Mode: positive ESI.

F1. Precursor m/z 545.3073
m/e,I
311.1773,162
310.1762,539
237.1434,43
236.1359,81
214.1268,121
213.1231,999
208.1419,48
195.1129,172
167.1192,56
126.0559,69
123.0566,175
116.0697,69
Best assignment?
Ion C27H41N6O6+, likely [M+H]+ of C27H40N6O6; structure open. It comes off at 3.2 min.
Peak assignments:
- 310.1762: C15H24N3O4+
- 236.1359: C7H18N5O4+
- 213.1231: C10H17N2O3+
- 195.1129: C10H15N2O2+
- 126.0559: C6H8NO2+

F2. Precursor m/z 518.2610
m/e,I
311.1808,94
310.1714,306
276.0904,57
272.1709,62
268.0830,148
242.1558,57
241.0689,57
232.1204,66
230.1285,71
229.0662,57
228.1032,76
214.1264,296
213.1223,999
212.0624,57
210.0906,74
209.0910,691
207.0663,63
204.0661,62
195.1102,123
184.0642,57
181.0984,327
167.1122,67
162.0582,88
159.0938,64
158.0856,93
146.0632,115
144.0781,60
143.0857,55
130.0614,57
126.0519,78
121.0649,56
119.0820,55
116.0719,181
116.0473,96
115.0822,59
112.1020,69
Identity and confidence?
By mass alone: 143.0857 C11H11+, 121.0649 C8H9O+. No formula scored well. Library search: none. It comes off at 2.9 min.

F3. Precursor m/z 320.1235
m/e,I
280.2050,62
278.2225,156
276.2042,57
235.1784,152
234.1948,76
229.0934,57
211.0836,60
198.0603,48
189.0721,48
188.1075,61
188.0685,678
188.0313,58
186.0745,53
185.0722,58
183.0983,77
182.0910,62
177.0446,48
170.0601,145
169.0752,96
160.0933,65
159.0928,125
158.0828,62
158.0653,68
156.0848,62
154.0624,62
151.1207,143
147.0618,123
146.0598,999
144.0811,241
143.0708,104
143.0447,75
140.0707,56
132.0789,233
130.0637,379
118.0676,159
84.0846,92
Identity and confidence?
Ion C15H18N3O5+, likely [M+H]+ of C15H17N3O5; structure open. Likely class: Carboxylic acids and derivatives. It comes off at 3.0 min.
Peak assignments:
- 188.1075: C12H14NO+ loss of C3H4N2O4
- 188.0313: C5H6N3O5+ loss of C10H12
- 170.0601: C11H8NO+ loss of C4H10N2O4
- 169.0752: C11H9N2+ loss of C4H9NO5
- 146.0598: C9H8NO+ loss of C6H10N2O4
- 144.0811: C10H10N+ loss of C5H8N2O5
- 143.0708: C7H11O3+ loss of C8H7N3O2
- 143.0447: C5H7N2O3+ loss of C10H11NO2
- 140.0707: C7H10NO2+ loss of C8H8N2O3

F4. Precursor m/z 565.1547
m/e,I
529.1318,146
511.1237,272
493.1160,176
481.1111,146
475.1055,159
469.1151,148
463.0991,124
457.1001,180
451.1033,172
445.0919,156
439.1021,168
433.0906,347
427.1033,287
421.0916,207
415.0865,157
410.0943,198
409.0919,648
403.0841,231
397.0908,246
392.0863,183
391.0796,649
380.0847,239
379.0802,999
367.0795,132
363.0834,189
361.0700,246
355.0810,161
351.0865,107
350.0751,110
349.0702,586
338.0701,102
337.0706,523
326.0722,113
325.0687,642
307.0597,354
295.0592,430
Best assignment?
The ion is C26H29O14+. It comes off at 3.3 min.

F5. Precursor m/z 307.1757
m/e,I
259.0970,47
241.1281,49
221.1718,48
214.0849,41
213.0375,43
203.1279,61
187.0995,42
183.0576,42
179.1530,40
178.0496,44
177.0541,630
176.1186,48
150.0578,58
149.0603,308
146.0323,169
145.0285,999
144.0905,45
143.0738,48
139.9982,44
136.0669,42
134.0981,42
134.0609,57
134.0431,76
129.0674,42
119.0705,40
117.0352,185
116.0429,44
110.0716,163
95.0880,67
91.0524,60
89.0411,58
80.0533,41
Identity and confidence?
[M+H]+ of C15H22N4O3; probably Feruloyl agmatine, COc1cc(C=CC(=O)NCCCCNC(=N)N)ccc1O or a near isomer. Likely class: Cinnamic acids and derivatives. It comes off at 3.3 min.
Possible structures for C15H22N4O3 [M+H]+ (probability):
- Feruloyl agmatine, COc1cc(C=CC(=O)NCCCCNC(=N)N)ccc1O, p=49%
- not listed, p=51%
Peak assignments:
- 178.0496: C9H8NO3+ loss of C6H15N3
- 177.0541: C10H9O3+ loss of C5H14N4
- 176.1186: C10H14N3+ loss of C5H9NO3
- 149.0603: C9H9O2+ loss of C6H14N4O
- 145.0285: C9H5O2+ loss of C6H18N4O
- 134.0609: C8H8NO+ loss of C7H15N3O2
- 119.0705: C5H11O3+ loss of C10H12N4
- 110.0716: C5H8N3+ loss of C10H15NO3

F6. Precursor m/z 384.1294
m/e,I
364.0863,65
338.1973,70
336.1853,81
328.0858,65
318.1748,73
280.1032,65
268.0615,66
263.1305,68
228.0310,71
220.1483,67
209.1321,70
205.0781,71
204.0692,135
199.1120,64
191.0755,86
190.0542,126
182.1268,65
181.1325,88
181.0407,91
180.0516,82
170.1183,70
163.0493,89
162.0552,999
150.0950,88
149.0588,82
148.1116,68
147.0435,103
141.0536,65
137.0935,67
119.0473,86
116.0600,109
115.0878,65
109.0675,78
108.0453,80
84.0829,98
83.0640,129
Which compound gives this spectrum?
Best ion formula, uncertain: C17H22NO9+. A better scan would help confirm this. It comes off at 3.2 min.
Peak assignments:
- 280.1032: C10H18NO8+ loss of C7H4O
- 268.0615: C15H10NO4+ loss of C2H12O5
- 209.1321: C16H17+ loss of CH5NO9
- 199.1120: C14H15O+ loss of C3H7NO8
- 170.1183: C9H16NO2+
- 162.0552: C9H8NO2+
- 148.1116: C10H14N+
- 147.0435: C9H7O2+
- 108.0453: C6H6NO+

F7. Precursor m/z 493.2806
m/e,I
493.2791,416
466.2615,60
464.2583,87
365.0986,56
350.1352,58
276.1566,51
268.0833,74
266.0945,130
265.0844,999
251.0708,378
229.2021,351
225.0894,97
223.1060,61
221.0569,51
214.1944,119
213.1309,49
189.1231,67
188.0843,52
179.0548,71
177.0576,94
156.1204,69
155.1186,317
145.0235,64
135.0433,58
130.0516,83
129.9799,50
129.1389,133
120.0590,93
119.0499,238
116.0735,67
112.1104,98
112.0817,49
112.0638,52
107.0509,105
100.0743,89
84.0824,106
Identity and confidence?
Tentatively O=C1C2c3cc(ccc3OC2c2ccc(O)cc2)C2CC(O)=NCCCN1CCCCNCCCN2 or a related isomer (C28H36N4O4, [M+H]+). Likely class: 2-arylbenzofuran flavonoids. A better scan would help confirm this. It comes off at 3.3 min.
Possible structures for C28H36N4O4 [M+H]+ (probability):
- O=C1C2c3cc(ccc3OC2c2ccc(O)cc2)C2CC(O)=NCCCN1CCCCNCCCN2, p=30%
- O=C1CC2NCCCCNCCCN(CCCN1)C(=O)C1c3cc2ccc3OC1c1ccc(O)cc1, p=7%
- O=C1CC2NCCCNCCCCN(CCCN1)C(=O)C=Cc1ccc(O)c(c1)Oc1ccc2cc1, p=6%
- O=C1CC2NCCCNCCCCN(CCCN1)C(=O)C1c3c(cccc32)OC1c1ccc(O)cc1, p=5%
- not listed, p=52%
Peak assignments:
- 493.2791: C28H37N4O4+ precursor
- 266.0945: C17H14O3+•
- 265.0844: C15H11N3O2+•
- 251.0708: C16H11O3+
- 229.2021: C11H25N4O+
- 221.0569: C10H9N2O4+
- 189.1231: C8H17N2O3+
- 155.1186: C8H15N2O+
- 145.0235: C4H5N2O4+
- 135.0433: C8H7O2+
- 129.1389: C7H17N2+
- 119.0499: C8H7O+

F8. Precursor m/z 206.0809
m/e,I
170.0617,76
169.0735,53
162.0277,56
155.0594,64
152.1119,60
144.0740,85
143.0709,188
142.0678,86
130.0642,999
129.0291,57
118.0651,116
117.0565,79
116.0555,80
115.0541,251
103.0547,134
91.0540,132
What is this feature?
Likely Indolelactic acid, O=C(O)C(O)Cc1c[nH]c2ccccc12 (C11H11NO3, [M+H]+). Likely class: Indoles and derivatives. A better scan would help confirm this. It comes off at 3.3 min.
Possible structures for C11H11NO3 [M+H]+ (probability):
- Indolelactic acid, O=C(O)C(O)Cc1c[nH]c2ccccc12, p=84%
- not listed, p=16%
Peak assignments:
- 130.0642: C9H8N+ indolylmethyl (quinolinium)
- 118.0651: C8H8N+ loss of C3H4O3
- 115.0541: C9H7+ loss of C2H5NO3
- 103.0547: C8H7+ loss of C3H5NO3
- 91.0540: C7H7+ loss of C4H5NO3

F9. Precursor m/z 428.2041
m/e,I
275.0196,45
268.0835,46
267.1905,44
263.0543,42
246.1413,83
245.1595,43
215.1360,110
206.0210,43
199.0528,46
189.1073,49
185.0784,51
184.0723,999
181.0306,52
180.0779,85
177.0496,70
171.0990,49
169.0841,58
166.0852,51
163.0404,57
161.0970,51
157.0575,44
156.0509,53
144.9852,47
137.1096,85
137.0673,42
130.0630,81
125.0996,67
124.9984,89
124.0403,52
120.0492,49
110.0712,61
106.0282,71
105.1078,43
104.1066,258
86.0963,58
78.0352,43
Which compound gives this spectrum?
Probably LPC 9:1;O2, C17H34NO9P, as [M+H]+. A better scan would help confirm this. It comes off at 3.4 min.
Peak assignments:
- 206.0210: C6H9NO5P+
- 199.0528: C9H12O3P+
- 184.0723: C9H12O4+•
- 180.0779: C6H15NO3P+
- 161.0970: C11H13O+
- 156.0509: C3H10NO6+
- 124.0403: C6H6NO2+
- 106.0282: C6H4NO+
- 104.1066: C5H14NO+
- 86.0963: C5H12N+

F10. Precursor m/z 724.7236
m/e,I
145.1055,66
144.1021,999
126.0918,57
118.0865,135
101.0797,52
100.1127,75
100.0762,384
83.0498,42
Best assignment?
By mass alone: 144.1021 C7H14NO2+, 126.0918 C7H12NO+, 118.0865 C5H12NO2+, 100.1127 C6H14N+, 100.0762 C5H10NO+. No formula scored well. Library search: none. It comes off at 3.0 min.

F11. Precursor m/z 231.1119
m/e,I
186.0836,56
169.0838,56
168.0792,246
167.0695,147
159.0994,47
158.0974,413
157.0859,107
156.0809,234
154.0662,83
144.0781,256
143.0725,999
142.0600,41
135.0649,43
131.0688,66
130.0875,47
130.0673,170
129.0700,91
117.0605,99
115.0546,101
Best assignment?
Tentatively Tetrahydroharman-3-carboxylic acid, CC1NC(C(=O)O)Cc2c1[nH]c1ccccc21 or a related isomer (C13H14N2O2, [M+H]+). Likely class: Harmala alkaloids. A better scan would help confirm this. It comes off at 3.0 min.
Possible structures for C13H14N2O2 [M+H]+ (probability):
- Tetrahydroharman-3-carboxylic acid, CC1NC(C(=O)O)Cc2c1[nH]c1ccccc21, p=44%
- CC1c2c([nH]c3ccccc23)CNC1C(=O)O, p=5%
- CC1NCC(C(=O)O)c2c1[nH]c1ccccc21, p=4%
- not listed, p=47%
Peak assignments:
- 158.0974: C11H12N+ loss of C2H3NO2
- 156.0809: C11H10N+ loss of C2H5NO2
- 154.0662: C11H8N+ loss of C2H7NO2
- 143.0725: C10H9N+•
- 129.0700: C10H9+ loss of C3H6N2O2
- 115.0546: C9H7+ loss of C4H8N2O2

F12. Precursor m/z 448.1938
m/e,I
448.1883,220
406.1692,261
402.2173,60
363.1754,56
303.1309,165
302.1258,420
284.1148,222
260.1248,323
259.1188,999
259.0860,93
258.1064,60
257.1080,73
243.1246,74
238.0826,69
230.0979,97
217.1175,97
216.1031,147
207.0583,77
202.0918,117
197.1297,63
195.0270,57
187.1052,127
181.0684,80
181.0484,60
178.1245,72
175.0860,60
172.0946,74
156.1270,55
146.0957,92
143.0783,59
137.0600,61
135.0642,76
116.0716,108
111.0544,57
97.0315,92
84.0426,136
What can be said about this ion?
Tentatively NC1=NC2NCC(CNc3ccc(C(=O)NC(CCC(=O)O)C(=O)O)cc3)NC2C(=O)N1 (C19H25N7O6, [M+H]+). Likely class: Carboxylic acids and derivatives. A better scan would help confirm this. It comes off at 2.9 min.
Possible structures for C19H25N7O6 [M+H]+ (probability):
- NC1=NC2NCC(CNc3ccc(C(=O)NC(CCC(=O)O)C(=O)O)cc3)NC2C(=O)N1, p=55%
- not listed, p=45%
Peak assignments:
- 302.1258: C14H16N5O3+ loss of C5H10N2O3
- 284.1148: C14H14N5O2+ loss of C5H12N2O4
- 243.1246: C13H15N4O+
- 217.1175: C9H17N2O4+
- 216.1031: C13H14NO2+
- 175.0860: C10H11N2O+
- 146.0957: C10H12N+
- 137.0600: C8H9O2+
- 116.0716: C5H10NO2+
- 111.0544: C5H7N2O+

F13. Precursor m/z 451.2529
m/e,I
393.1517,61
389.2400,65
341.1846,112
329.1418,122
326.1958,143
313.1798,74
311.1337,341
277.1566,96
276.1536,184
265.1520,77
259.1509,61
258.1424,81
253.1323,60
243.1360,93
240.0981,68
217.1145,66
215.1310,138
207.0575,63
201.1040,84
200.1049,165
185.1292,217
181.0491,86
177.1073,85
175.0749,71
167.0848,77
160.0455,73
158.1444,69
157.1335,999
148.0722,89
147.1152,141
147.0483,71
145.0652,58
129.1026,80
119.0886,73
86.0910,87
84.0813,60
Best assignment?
By mass alone: 129.1026 C6H13N2O+, 84.0813 C5H10N+. No formula scored well. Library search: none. It comes off at 3.2 min.

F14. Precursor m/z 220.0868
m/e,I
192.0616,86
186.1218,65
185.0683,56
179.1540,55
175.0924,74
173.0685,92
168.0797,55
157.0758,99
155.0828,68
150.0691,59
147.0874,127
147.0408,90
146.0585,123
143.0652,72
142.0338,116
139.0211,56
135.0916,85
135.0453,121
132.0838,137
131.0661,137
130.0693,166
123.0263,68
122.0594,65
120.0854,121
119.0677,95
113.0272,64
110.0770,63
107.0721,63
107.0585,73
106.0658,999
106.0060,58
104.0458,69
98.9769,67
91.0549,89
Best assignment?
By mass alone: 91.0549 C7H7+. No formula scored well. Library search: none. It comes off at 3.1 min.

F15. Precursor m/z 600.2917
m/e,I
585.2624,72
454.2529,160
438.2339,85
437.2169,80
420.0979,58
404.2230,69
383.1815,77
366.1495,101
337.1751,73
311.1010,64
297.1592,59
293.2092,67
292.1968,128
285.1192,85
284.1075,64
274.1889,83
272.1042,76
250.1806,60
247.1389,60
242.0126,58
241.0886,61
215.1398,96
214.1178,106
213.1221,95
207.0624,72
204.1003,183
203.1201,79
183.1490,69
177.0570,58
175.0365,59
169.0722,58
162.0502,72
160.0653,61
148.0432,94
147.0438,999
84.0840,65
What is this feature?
Best ion formula, uncertain: C31H42N3O9+. It comes off at 3.3 min.
Peak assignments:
- 454.2529: C22H36N3O7+ loss of C9H6O2
- 437.2169: C23H33O8+ loss of C8H9N3O
- 404.2230: C26H30NO3+ loss of C5H12N2O6
- 383.1815: C18H27N2O7+
- 366.1495: C13H24N3O9+
- 337.1751: C17H25N2O5+
- 297.1592: C18H21N2O2+
- 285.1192: C10H21O9+
- 250.1806: C15H24NO2+
- 215.1398: C10H19N2O3+
- 214.1178: C9H16N3O3+
- 183.1490: C10H19N2O+
- 162.0502: C4H8N3O4+
- 147.0438: C9H7O2+

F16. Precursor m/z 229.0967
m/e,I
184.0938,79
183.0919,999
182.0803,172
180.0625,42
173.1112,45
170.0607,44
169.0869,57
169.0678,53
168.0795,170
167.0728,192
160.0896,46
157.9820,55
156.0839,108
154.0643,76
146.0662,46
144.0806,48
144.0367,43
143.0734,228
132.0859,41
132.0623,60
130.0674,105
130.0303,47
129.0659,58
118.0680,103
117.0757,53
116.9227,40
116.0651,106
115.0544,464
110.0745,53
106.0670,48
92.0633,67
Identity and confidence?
Ion C13H13N2O2+, likely [M+H]+ of C13H12N2O2; structure open. A better scan would help confirm this. It comes off at 3.2 min.
Possible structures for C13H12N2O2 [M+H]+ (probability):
- CC1=NC(C(=O)O)Cc2c1[nH]c1ccccc21, p=32%
- CC1=NCC(C(=O)O)c2c1[nH]c1ccccc21, p=4%
- not listed, p=64%
Peak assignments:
- 183.0919: C12H11N2+ loss of CH2O2
- 170.0607: C11H8NO+ loss of C2H5NO
- 167.0728: C12H9N+•
- 154.0643: C11H8N+ loss of C2H5NO2
- 144.0806: C10H10N+ loss of C3H3NO2
- 143.0734: C10H9N+•
- 129.0659: C5H9N2O2+ loss of C8H4
- 115.0544: C9H7+ loss of C4H6N2O2

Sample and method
Sample origin: Mus musculus
Instrument: maXis
Preparation in this study: Fecal extracts analysed by LC-MS/MS on a maXis qTOF instrument; solvent blanks were run between samples.
Time: 24 hours
Method: maXis qTOF, LC-MS/MS
Material: feces
Treatment: antibiotics (ampicillin, vancomycin, neomycin, metronidazole) and bile acid gavage
Project: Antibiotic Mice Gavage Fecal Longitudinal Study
